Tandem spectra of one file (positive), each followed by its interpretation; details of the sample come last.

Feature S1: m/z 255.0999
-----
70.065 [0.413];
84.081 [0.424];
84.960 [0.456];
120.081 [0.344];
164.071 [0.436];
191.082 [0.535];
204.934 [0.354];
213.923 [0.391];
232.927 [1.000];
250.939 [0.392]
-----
By mass alone: 120.081 C8H10N+, 84.081 C5H10N+, 70.065 C4H8N+. No confident formula. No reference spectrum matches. Eluted at 80 s.

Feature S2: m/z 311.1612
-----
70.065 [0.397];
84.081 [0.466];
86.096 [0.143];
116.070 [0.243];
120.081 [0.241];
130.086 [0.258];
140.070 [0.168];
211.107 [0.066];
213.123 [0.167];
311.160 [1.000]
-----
Ion formula probably C15H23N2O5+. Eluted at 71 s.
Peak formulas, by exact mass: 311.160 = precursor; 213.123 = C10H17N2O3+ loss of C5H6O2; 211.107 = C10H15N2O3+; 140.070 = C7H10NO2+; 130.086 = C6H12NO2+; 120.081 = C8H10N+; 116.070 = C5H10NO2+; 86.096 = C5H12N+; 84.081 = C5H10N+; 70.065 = C4H8N+

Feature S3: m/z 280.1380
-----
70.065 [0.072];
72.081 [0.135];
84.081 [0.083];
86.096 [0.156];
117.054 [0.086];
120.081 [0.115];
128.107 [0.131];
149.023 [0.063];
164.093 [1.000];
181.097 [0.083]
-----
Ion formula C11H22NO7+; adduct and structure open. A better scan would help confirm this. Eluted at 75 s.

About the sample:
Sample origin: Mus musculus
Instrument: Q Exactive
Study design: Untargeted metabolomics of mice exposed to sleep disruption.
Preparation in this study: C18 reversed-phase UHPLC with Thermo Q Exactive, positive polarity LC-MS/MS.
Strain: C57BL/6N
Method: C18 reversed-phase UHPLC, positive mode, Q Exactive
Treatment: sleep disruption (group not specified)
Dataset: ONR MouseStudy
MassIVE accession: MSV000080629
